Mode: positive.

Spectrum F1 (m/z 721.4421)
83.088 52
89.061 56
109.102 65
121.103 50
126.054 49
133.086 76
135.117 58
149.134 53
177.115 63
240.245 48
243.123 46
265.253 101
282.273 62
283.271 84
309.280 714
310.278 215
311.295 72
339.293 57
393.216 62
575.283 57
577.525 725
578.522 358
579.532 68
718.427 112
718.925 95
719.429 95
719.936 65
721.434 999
Low-mass fragments fit 135.117 C10H15+, 109.102 C8H13+, 89.061 C4H9O2+. It comes off at 465 s.

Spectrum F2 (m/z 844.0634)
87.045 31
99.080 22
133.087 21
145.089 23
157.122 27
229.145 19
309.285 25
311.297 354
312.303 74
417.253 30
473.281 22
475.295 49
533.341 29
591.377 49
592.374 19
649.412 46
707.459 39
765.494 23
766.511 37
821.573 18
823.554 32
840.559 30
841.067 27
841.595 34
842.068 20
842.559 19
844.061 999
Low-mass fragments fit 87.045 C4H7O2+. It comes off at 617 s.

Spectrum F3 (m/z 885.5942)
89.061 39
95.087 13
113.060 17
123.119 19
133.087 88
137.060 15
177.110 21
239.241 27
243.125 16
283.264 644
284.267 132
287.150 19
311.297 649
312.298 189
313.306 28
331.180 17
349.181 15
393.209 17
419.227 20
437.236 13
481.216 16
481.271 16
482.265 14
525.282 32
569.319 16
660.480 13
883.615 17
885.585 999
Low-mass fragments fit 89.061 C4H9O2+. It comes off at 691 s.

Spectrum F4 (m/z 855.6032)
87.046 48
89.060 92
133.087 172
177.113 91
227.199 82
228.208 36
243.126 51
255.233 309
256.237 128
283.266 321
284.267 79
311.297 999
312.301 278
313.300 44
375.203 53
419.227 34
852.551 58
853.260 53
Low-mass fragments fit 89.060 C4H9O2+. It comes off at 624 s.

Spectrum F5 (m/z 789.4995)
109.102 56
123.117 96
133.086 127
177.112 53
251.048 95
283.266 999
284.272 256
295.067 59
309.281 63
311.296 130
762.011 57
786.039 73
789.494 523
Low-mass fragments fit 123.117 C9H15+, 109.102 C8H13+. It comes off at 664 s.

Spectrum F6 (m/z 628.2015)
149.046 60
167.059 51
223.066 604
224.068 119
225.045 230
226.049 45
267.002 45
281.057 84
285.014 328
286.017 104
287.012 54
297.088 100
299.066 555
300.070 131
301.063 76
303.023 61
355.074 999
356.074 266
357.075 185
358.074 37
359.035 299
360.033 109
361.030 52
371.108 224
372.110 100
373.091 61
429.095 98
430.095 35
Likely siloxane background ion. (p = 0.95). It comes off at 542 s.

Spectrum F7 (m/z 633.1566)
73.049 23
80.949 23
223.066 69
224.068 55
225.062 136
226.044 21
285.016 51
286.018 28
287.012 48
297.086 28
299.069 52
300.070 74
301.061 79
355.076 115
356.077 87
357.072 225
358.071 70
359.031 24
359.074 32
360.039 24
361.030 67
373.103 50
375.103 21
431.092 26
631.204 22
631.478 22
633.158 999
Formula candidates: C28H29N2O15+, score 0.11. It comes off at 544 s.

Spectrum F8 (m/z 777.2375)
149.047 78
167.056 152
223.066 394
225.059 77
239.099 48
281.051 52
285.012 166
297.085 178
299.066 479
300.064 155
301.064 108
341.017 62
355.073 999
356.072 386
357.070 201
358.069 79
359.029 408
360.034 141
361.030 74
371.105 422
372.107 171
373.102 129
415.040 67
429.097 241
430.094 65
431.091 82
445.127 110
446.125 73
Likely siloxane background ion. (p = 0.95). It comes off at 601 s.

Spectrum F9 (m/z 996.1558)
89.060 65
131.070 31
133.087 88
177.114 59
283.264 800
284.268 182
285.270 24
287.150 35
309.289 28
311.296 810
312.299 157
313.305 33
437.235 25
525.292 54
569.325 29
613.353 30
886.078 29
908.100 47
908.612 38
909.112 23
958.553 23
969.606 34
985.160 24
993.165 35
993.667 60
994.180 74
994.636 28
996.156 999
Low-mass fragments fit 89.060 C4H9O2+. It comes off at 695 s.

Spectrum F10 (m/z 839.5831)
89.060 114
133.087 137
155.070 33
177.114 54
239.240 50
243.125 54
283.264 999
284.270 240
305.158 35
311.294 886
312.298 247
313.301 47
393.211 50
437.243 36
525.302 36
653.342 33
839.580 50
Low-mass fragments fit 89.060 C4H9O2+. It comes off at 700 s.

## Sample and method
Organism or sample type: Leptospira
Mass spectrometer: maXis
This injection: medium: medium with vitamin B12; strain: Paris; method: C18 LC-MS/MS positive mode, maXis
Title: Leptospira-media-test
